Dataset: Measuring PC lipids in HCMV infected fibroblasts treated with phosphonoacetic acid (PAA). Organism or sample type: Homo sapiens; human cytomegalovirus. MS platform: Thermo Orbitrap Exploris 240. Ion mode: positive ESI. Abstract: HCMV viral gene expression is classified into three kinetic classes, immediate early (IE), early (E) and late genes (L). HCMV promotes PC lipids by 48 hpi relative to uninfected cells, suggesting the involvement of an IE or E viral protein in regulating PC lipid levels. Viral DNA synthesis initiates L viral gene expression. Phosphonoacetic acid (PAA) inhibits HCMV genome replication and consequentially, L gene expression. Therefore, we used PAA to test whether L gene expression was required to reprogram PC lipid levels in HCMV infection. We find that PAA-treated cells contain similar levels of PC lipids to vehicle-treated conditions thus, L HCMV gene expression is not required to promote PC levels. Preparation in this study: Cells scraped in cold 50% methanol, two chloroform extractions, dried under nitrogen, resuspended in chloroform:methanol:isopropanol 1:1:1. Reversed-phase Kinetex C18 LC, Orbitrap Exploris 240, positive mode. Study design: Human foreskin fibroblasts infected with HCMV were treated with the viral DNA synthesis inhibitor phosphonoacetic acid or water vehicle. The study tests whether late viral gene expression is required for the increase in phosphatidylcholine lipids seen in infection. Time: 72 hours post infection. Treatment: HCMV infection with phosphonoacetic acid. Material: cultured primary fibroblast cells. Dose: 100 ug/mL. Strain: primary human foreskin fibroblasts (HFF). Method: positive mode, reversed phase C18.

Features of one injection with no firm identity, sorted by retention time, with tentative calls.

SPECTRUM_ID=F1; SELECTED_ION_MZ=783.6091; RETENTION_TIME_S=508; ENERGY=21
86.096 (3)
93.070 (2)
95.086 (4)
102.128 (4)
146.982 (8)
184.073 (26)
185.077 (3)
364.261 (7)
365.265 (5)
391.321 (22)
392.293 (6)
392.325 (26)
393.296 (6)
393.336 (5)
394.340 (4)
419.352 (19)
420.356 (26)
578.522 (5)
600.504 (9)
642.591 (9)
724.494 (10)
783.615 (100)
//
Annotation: Ion formula C45H85NO7P+; adduct and structure open. Class: Glycerophospholipids. The selected precursor is its M+1 isotope peak.

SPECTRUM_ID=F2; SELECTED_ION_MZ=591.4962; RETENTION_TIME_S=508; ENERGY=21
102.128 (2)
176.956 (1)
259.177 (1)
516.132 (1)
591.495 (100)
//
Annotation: Ion formula C35H68NaO5+; adduct and structure open. This ion alone may not settle the call.

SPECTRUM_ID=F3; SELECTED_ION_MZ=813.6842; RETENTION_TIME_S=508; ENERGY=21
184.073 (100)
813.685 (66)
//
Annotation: Probably SM 42:2;O2, C47H93N2O6P, as [M+H]+.
Peak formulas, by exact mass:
  184.073 C5H15NO4P+
  813.685 precursor

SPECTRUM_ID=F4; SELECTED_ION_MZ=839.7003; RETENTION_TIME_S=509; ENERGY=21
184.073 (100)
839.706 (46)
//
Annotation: Probably SM 44:3;O2, C49H95N2O6P, as [M+H]+.
Peak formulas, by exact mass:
  184.073 C5H15NO4P+
  839.706 precursor

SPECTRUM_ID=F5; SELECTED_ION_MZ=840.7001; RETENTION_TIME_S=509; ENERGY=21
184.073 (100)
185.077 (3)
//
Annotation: Probably SM 44:3;O2, C49H95N2O6P, as [M+H]+. The selected precursor is its M+1 isotope peak. The spectrum may be mixed.

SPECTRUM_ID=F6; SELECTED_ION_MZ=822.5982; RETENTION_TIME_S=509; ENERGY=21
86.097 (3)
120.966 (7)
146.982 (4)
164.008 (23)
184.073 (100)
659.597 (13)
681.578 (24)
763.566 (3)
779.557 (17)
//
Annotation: Tentative composition C45H86NNaO8P+.
Peak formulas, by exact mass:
  164.008 C2H8NNaO4P+
  659.597 C43H79O4+ (C2H7NNaO4P lost)
  681.578 C43H78NaO4+ (C2H8NO4P lost)
  779.557 C43H81NaO8P+ (C2H5N lost)

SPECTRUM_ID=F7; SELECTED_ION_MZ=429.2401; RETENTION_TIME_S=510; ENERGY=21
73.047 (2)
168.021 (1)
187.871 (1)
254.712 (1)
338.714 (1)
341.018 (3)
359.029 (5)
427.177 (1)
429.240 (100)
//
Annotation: Reads as siloxane background ion. This scan alone may not settle the call.

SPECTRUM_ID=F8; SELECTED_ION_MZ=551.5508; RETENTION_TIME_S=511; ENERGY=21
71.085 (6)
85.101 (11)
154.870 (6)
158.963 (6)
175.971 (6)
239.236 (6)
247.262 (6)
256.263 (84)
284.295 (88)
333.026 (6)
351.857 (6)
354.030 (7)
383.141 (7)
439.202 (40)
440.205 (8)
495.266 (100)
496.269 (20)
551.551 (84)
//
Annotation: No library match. No formula scored well.
